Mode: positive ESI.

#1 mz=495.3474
311.294 = 100 C20H39O2+, 312.298 = 30, 133.086 = 29, 89.060 = 18, 177.113 = 16, 98.985 = 11, 267.171 = 11, 195.122 = 7, 313.299 = 7, 493.352 = 7, 338.221 = 7, 183.211 = 7 C13H27+, 83.090 = 5, 298.285 = 5, 492.559 = 5, 492.349 = 5, 155.097 = 5, 475.371 = 4, 157.124 = 4, 203.099 = 4, 132.072 = 4, 397.233 = 4
Annotation?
Tentative composition C32H47O4+. A better scan would help confirm this. RT 7.9 min.

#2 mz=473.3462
311.295 = 100 C20H39O2+, 133.087 = 47, 117.093 = 41, 312.303 = 23, 89.058 = 17, 267.268 = 13 C18H35O+, 177.111 = 13, 471.323 = 10, 109.098 = 9, 182.126 = 8, 115.111 = 8, 471.365 = 8, 80.054 = 7, 261.192 = 7, 91.075 = 7 C4H11O2+, 175.134 = 7, 199.124 = 7, 204.048 = 7, 173.116 = 7, 361.151 = 7, 93.034 = 7 C6H5O+, 233.174 = 7 C12H25O4+
Annotation?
Tentative composition C26H49O7+. A better scan would help confirm this. RT 7.9 min.
Ranked candidates for C26H48O7 [M+H]+: 2,2-dicyclohexyl-1,4,7,10,13,16,19-heptaoxacyclohenicosane, C1CCC(C2(C3CCCCC3)COCCOCCOCCOCCOCCOCCO2)CC1 24%; something else 76%

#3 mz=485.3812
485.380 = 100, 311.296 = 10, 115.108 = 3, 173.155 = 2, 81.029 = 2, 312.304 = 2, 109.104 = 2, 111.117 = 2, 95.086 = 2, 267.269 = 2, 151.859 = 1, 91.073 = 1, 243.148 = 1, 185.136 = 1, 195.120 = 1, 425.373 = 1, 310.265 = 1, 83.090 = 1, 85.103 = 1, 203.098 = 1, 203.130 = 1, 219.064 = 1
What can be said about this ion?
Tentative composition C26H54NaO6+. Another ion of the same compound would help confirm this. RT 7.9 min.

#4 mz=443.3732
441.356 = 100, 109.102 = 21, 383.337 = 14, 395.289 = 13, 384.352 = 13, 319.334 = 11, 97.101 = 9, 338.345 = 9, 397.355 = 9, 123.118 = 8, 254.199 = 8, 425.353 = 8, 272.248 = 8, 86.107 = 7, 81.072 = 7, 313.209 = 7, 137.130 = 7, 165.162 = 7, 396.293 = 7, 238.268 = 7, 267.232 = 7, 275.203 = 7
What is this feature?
Tentative composition C26H51O5+. RT 8.0 min.

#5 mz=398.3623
132.102 = 100 C6H14NO2+, 86.098 = 21, 83.086 = 14 C6H11+, 87.099 = 13, 278.292 = 11, 85.064 = 10, 99.106 = 9, 299.158 = 8, 179.176 = 8, 109.104 = 7, 358.266 = 7, 396.324 = 7, 320.221 = 6, 379.299 = 5, 356.357 = 5
What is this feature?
Likely formula C24H47NO3 ([M+H]+, ion C24H48NO3+). A better scan would help confirm this. RT 8.0 min.
Ranked candidates for C24H47NO3 [M+H]+: 4-methyl-2-(octadecanoylamino)pentanoic acid, CCCCCCCCCCCCCCCCCC(=O)NC(CC(C)C)C(=O)O 28%; 2-(octadecanoylamino)hexanoic acid, CCCCCCCCCCCCCCCCCC(=O)NC(CCCC)C(=O)O 16%; something else 56%

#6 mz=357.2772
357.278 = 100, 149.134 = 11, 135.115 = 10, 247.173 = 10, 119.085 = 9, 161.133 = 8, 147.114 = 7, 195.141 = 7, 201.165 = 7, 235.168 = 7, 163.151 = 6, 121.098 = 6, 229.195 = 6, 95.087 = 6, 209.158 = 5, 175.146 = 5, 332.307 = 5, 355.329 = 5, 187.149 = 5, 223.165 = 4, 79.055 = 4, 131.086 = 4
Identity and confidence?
By mass alone: 119.085 C9H11+. No formula scored well. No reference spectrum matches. RT 8.0 min.

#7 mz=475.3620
311.295 = 100 C20H39O2+, 312.296 = 16, 98.986 = 11, 167.068 = 3, 117.096 = 3, 220.220 = 3, 163.101 = 3, 334.258 = 2, 191.074 = 2, 228.199 = 2, 89.058 = 2, 135.120 = 2, 303.023 = 2, 325.239 = 2, 133.087 = 2, 235.101 = 2, 313.302 = 2, 460.312 = 2
Which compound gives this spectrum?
Tentative composition C26H51O7+. A better scan would help confirm this. RT 8.0 min.

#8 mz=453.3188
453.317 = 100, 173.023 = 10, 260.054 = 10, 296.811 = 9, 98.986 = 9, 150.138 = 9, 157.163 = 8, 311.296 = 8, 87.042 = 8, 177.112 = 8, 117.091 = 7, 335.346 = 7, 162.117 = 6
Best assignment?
Tentative composition C24H46NaO6+. A better scan would help confirm this. RT 8.0 min.

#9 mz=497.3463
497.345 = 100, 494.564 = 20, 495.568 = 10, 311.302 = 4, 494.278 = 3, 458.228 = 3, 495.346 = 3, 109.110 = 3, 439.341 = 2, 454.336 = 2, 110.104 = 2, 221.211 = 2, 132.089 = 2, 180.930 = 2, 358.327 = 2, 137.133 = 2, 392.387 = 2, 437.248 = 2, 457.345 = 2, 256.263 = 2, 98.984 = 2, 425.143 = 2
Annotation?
Tentative composition C28H49O7+. A better scan would help confirm this. RT 8.0 min.

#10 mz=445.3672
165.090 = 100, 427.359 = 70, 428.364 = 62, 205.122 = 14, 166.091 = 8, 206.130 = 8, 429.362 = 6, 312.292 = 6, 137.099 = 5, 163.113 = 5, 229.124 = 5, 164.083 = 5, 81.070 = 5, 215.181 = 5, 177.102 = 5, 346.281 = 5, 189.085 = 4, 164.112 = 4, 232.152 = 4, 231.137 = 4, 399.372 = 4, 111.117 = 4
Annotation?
Likely formula C29H48O3 ([M+H]+, ion C29H49O3+). RT 8.1 min.

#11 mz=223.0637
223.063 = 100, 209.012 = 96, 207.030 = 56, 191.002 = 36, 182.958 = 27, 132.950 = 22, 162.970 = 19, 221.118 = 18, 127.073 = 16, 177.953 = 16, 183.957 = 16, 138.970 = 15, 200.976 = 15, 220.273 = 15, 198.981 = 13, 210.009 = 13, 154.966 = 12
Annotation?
Reads as siloxane background ion. A better scan would help confirm this. RT 8.1 min.

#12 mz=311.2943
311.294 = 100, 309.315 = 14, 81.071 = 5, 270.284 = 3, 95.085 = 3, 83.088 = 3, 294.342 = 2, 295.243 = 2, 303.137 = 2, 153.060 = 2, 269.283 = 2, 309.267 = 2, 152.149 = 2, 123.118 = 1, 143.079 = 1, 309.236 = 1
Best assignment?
Composition C20H39O2+; not identified further. A better scan would help confirm this. RT 8.1 min.

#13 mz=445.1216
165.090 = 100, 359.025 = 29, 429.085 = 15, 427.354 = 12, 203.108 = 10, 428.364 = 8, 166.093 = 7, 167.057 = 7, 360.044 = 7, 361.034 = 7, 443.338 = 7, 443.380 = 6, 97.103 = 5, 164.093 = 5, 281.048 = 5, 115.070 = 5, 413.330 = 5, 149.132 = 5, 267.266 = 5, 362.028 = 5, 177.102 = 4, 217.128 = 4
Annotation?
By mass alone: 167.057 C6H7N4O2+, 164.093 C7H10N5+. No formula scored well. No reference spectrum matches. RT 8.1 min.

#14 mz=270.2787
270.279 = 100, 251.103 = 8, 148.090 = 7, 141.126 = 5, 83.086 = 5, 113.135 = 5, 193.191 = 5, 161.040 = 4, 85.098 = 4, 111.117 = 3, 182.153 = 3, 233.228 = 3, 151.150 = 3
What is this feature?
Tentative composition C17H36NO+. A better scan would help confirm this. RT 8.1 min.

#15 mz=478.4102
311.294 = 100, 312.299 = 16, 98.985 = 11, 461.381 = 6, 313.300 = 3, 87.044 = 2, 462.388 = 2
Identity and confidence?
Composition C26H56NO6+; not identified further. Much of the strong signal is not assigned to this ion. RT 8.2 min.

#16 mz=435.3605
98.985 = 100 H4O4P+, 311.293 = 25, 435.359 = 7 C24H52O4P+ (precursor), 312.295 = 5, 116.998 = 4, 85.103 = 3, 178.998 = 3, 268.168 = 3, 229.002 = 3, 267.172 = 3, 113.133 = 2, 168.077 = 2
Annotation?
[M+H]+ of C24H51O4P; a weak lead is didodecyl hydrogen phosphate, CCCCCCCCCCCCOP(=O)(O)OCCCCCCCCCCCC or something close to it. Class: Organic phosphoric acids and derivatives. RT 8.2 min.
Ranked candidates for C24H51O4P [M+H]+: didodecyl hydrogen phosphate, CCCCCCCCCCCCOP(=O)(O)OCCCCCCCCCCCC 62%; Tris(2-ethylhexyl)phosphate, CCCCC(CC)COP(=O)(OCC(CC)CCCC)OCC(CC)CCCC 5%; something else 33%

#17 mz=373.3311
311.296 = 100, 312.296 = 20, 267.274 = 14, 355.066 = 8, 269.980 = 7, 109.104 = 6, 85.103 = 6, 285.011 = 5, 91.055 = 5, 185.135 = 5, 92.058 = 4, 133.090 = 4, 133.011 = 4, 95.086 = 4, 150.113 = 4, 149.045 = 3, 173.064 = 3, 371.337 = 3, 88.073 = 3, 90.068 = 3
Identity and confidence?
Composition C22H45O4+; not identified further. A better scan would help confirm this. RT 8.2 min.

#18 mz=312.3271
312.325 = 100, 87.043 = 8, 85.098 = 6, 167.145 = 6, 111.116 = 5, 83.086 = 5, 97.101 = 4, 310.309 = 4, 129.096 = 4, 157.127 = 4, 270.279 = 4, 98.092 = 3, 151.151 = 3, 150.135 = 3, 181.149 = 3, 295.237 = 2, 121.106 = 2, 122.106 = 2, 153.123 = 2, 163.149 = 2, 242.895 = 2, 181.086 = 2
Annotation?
Tentative composition C20H42NO+. A better scan would help confirm this. RT 8.2 min.

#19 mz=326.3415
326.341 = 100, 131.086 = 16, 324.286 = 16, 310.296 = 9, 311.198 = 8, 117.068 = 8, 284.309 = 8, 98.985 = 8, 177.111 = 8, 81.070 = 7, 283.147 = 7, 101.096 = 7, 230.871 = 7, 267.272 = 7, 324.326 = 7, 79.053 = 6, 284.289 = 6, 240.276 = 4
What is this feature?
Tentative composition C21H44NO+. A better scan would help confirm this. RT 8.3 min.

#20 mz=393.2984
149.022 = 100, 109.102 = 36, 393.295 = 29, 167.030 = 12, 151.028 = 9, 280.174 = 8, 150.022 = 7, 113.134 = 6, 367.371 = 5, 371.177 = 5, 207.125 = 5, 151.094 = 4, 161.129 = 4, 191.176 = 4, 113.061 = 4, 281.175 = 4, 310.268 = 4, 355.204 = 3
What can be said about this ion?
Tentative composition C22H42NaO4+. A better scan would help confirm this. RT 8.3 min.

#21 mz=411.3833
109.101 = 100 C8H13+, 393.370 = 12, 127.111 = 11 C8H15O+, 110.103 = 5, 128.113 = 3, 267.271 = 3, 409.429 = 3, 166.166 = 2, 230.197 = 2, 125.075 = 2, 344.288 = 2, 79.053 = 2, 129.092 = 2, 275.202 = 2
Identity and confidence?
Composition C26H51O3+; not identified further. A better scan would help confirm this. RT 8.3 min.
Ranked candidates for C26H50O3 [M+H]+: 4-(oxolan-2-yl)butan-2-yl octadecanoate, CCCCCCCCCCCCCCCCCC(=O)OC(C)CCC1CCCO1 10%; octyl (Z,12R)-12-hydroxyoctadec-9-enoate, CCCCCCCCOC(=O)CCCCCCCC=CCC(O)CCCCCC 3%; something else 87%

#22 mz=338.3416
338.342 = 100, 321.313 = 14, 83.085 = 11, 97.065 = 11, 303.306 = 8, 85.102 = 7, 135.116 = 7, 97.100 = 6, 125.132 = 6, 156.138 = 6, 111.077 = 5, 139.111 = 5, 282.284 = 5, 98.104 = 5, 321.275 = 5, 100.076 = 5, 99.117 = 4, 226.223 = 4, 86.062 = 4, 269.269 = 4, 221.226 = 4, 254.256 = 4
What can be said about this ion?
Composition C22H44NO+; not identified further. RT 8.3 min.

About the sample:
Source: Homo sapiens
MS platform: maXis impact HD
Run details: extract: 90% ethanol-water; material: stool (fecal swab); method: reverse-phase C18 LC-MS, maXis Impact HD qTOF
Title: American Gut Phase 1 - Metabolomics
